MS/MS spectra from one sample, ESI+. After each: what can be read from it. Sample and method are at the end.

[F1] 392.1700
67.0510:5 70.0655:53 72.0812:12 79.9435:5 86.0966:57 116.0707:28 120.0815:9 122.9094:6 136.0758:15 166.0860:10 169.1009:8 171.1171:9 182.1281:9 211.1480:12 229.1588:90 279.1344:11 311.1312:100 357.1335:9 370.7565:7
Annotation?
By mass alone: 171.1171 C13H15+, 169.1009 C13H13+, 136.0758 C8H10NO+, 120.0815 C8H10N+, 116.0707 C5H10NO2+, 86.0966 C5H12N+, 72.0812 C4H10N+, 70.0655 C4H8N+. No confident formula. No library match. Retention 2.4 min.

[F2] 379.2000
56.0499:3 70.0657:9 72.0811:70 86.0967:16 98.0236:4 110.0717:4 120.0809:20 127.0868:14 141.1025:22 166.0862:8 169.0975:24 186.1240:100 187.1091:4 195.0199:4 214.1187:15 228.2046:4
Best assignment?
By mass alone: 169.0975 C8H13N2O2+, 141.1025 C7H13N2O+, 127.0868 C6H11N2O+, 120.0809 C8H10N+, 86.0967 C5H12N+, 72.0811 C4H10N+, 70.0657 C4H8N+. Tentative formulas, best first: C15H31N4O5S+, score 0.10. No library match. Retention 2.5 min.

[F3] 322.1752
70.0655:7[C4H8N+] 72.0812:100[C4H10N+] 84.0809:3 86.0966:13[C5H12N+] 120.0809:51[C8H10N+] 129.1022:5[C6H13N2O+] 134.0766:3 157.0976:12[C7H13N2O2+] 166.0862:48[C9H12NO2+] 175.1190:5 223.1087:22[C11H15N2O3+]
Identity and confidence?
Tentatively Val-Gly-Phe, CC(C)C(N)C(=O)NCC(=O)NC(Cc1ccccc1)C(=O)O or a related isomer (C16H23N3O4, [M+H]+). Retention 2.5 min.
Structure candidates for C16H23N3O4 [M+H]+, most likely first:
- Val-Gly-Phe, CC(C)C(N)C(=O)NCC(=O)NC(Cc1ccccc1)C(=O)O, p=66%
- not listed, p=34%

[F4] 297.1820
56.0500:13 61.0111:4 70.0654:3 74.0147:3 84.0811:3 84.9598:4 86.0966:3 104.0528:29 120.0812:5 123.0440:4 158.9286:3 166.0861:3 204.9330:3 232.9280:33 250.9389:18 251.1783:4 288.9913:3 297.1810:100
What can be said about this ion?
Likely inorganic or metal-containing ion. This scan alone may not settle the call. Retention 2.4 min.

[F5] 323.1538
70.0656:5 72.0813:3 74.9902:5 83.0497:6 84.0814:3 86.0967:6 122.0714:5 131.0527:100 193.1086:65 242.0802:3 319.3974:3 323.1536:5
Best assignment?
Tentative formulas, best first: C15H23N4O2S+, score 0.51. If right, neutral C15H22N4O2S, [M+H]+. If C15H23N4O2S+: assigned ions: 193.1086 C9H13N4O+, 131.0527 C6H11OS+, 122.0714 C6H8N3+, 86.0967 C5H12N+, 83.0497 C5H7O+, 74.9902 C2H3OS+, 70.0656 C4H8N+. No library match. Retention 2.4 min.

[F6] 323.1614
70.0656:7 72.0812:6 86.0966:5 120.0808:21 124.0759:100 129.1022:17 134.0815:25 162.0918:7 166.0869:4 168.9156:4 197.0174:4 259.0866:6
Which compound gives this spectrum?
By mass alone: 134.0815 C5H12NO3+, 129.1022 C6H13N2O+, 124.0759 C7H10NO+, 120.0808 C8H10N+, 86.0966 C5H12N+, 72.0812 C4H10N+, 70.0656 C4H8N+. No confident formula. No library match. Retention 2.5 min.

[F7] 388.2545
68.0248:1 70.0657:4 72.0811:1 84.0810:1 86.0966:9 87.0444:2 89.0599:100[C4H9O2+ (piece *CCOCCO)] 90.0633:1 129.1031:1 133.0860:59[C6H13O3+ (piece *CCOCCOCCO)] 134.0901:1 173.1292:2 177.1123:13[C8H17O4+ (piece *CCOCCOCCOCCO)] 221.1375:1 283.1761:2 327.2010:2 371.2282:15[C16H35O9+] 372.2322:1
Which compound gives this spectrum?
[M+NH4]+ of C16H34O9, probably Octaethylene glycol, OCCOCCOCCOCCOCCOCCOCCOCCO. Retention 2.5 min.
Structure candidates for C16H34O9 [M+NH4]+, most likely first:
- Octaethylene glycol, OCCOCCOCCOCCOCCOCCOCCOCCO, p=90%
- not listed, p=10%

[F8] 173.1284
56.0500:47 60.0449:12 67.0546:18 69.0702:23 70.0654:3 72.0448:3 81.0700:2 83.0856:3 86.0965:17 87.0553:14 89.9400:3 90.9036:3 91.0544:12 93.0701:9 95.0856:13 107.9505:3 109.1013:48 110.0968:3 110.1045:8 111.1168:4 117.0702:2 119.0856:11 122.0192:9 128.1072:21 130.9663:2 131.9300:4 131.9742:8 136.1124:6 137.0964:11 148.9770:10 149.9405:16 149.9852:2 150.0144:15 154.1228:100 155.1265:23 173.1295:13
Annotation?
The ion is C8H17N2O2+. Retention 2.6 min.

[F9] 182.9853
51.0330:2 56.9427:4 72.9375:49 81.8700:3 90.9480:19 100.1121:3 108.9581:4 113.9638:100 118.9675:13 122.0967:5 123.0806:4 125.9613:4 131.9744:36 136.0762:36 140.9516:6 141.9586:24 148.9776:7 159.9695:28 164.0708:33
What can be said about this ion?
Likely inorganic or metal-containing ion. Retention 2.6 min.

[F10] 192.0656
71.0859:3 91.0544:1 123.0918:16 133.0652:3 133.1012:5 146.0602:100[C9H8NO+] 147.0639:5 174.0549:5[C10H8NO2+]
Best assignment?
[M+H]+ of C10H9NO3; best candidate, uncertain: 5-hydroxyindole-3-acetic acid, O=C(O)Cc1c[nH]c2ccc(O)cc12. Retention 2.4 min.
Structure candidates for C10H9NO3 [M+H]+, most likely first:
- 5-hydroxyindole-3-acetic acid, O=C(O)Cc1c[nH]c2ccc(O)cc12, p=55%
- (2-oxo-2,3-dihydro-1H-indol-3-yl)acetic acid, O=C(O)CC1C(O)=Nc2ccccc21, p=7%
- not listed, p=38%

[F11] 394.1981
56.0500:4 70.0658:4[C4H8N+] 72.0812:100[C4H10N+] 84.0445:5[C4H6NO+] 84.0810:5[C5H10N+] 86.0967:19[C5H12N+] 102.0551:20[C4H8NO2+] 110.0715:3 120.0811:17[C8H10N+] 129.1022:4 166.0866:16[C9H12NO2+] 183.1127:7[C9H15N2O2+] 201.1237:53[C9H17N2O3+] 229.1184:37[C10H17N2O4+] 231.1129:13[C13H15N2O2+] 277.1191:14[C14H17N2O4+] 306.1941:4
Which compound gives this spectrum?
[M+H]+ of C19H27N3O6; probably Val-Glu-Phe, CC(C)C(N)C(=O)NC(CCC(=O)O)C(=O)NC(Cc1ccccc1)C(=O)O or a near isomer. Retention 2.6 min.
Structure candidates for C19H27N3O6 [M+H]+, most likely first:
- Val-Glu-Phe, CC(C)C(N)C(=O)NC(CCC(=O)O)C(=O)NC(Cc1ccccc1)C(=O)O, p=71%
- not listed, p=29%

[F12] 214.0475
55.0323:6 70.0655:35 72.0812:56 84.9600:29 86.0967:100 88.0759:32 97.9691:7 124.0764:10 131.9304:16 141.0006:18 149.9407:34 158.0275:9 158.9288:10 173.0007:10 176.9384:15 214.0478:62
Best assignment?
Best ion formula, uncertain: C10H9NNaO3+. Another ion of the same compound would help confirm this. Some main peaks are unassigned, so the spectrum may be mixed. Retention 2.4 min.

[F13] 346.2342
61.9720:1 72.0816:1 74.0606:7[C3H8NO+] 83.0863:1 86.0966:24[C5H12N+] 97.0824:1 101.0712:15[C4H9N2O+] 132.1024:1 142.1235:5[C8H16NO+] 143.1186:6[C7H15N2O+] 169.1336:2 187.1443:100[C9H19N2O2+] 188.1481:3 215.1395:13[C10H19N2O3+] 216.1459:1
Identity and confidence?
Tentatively Thr-Leu-Ile, CCC(C)C(NC(=O)C(CC(C)C)NC(=O)C(N)C(C)O)C(=O)O or a related isomer (C16H31N3O5, [M+H]+). Likely class: Polypeptides. Retention 2.6 min.
Structure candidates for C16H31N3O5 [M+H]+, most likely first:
- Thr-Ile-Ile, CCC(C)C(NC(=O)C(NC(=O)C(N)C(C)O)C(C)CC)C(=O)O, p=13%
- Thr-Ile-Leu, CCC(C)C(NC(=O)C(N)C(C)O)C(=O)NC(CC(C)C)C(=O)O, p=7%
- Thr-Leu-Ile, CCC(C)C(NC(=O)C(CC(C)C)NC(=O)C(N)C(C)O)C(=O)O, p=5%
- not listed, p=75%

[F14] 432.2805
86.0967:5 87.0442:4 89.0599:100[C4H9O2+ (piece *CCOCCO)] 90.0632:3 107.0706:1 131.0706:2 133.0861:58[C6H13O3+ (piece *CCOCCOCCO)] 177.1123:17[C8H17O4+ (piece *CCOCCOCCOCCO)] 221.1390:3 327.2028:1 371.2295:3 391.2473:3 415.2537:11[C18H39O10+] 416.2584:2
Best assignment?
[M+NH4]+ of C18H38O10, probably Nonaethylene glycol, OCCOCCOCCOCCOCCOCCOCCOCCOCCO. Likely class: Organooxygen compounds. Retention 2.6 min.
Structure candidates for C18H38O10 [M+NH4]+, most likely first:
- Nonaethylene glycol, OCCOCCOCCOCCOCCOCCOCCOCCOCCO, p=88%
- not listed, p=12%

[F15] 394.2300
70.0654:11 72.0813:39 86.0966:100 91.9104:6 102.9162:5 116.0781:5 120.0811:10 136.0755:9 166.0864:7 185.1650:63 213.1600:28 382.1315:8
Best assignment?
By mass alone: 136.0755 C8H10NO+, 120.0811 C8H10N+, 86.0966 C5H12N+, 72.0813 C4H10N+, 70.0654 C4H8N+. No confident formula. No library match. Retention 2.4 min.

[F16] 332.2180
60.0449:7[C2H6NO+] 86.0966:36[C5H12N+] 87.0555:8[C3H7N2O+] 105.0658:3 128.1072:8[C7H14NO+] 132.1020:4[C6H14NO2+] 147.0807:3 173.1287:100[C8H17N2O2+] 174.1320:5 201.1236:15[C9H17N2O3+]
What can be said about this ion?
Tentatively Ser-Ile-Leu, CCC(C)C(NC(=O)C(N)CO)C(=O)NC(CC(C)C)C(=O)O or a related isomer (C15H29N3O5, [M+H]+). Likely class: Carboxylic acids and derivatives. Retention 2.6 min.
Structure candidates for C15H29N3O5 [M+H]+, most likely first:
- Ser-Ile-Ile, CCC(C)C(NC(=O)C(NC(=O)C(N)CO)C(C)CC)C(=O)O, p=16%
- Ser-Ile-Leu, CCC(C)C(NC(=O)C(N)CO)C(=O)NC(CC(C)C)C(=O)O, p=10%
- Ser-Leu-Leu, CC(C)CC(NC(=O)C(CC(C)C)NC(=O)C(N)CO)C(=O)O, p=4%
- Ser-Leu-Ile, CCC(C)C(NC(=O)C(CC(C)C)NC(=O)C(N)CO)C(=O)O, p=4%
- not listed, p=66%

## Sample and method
Organism or sample type: Rattus norvegicus
Instrument: Q Exactive
Preparation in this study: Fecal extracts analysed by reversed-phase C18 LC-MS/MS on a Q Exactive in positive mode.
Treatment: control diet
Setting: normal light-dark cycle
Material: feces
Dataset: ONR Primary - Rat - fecal
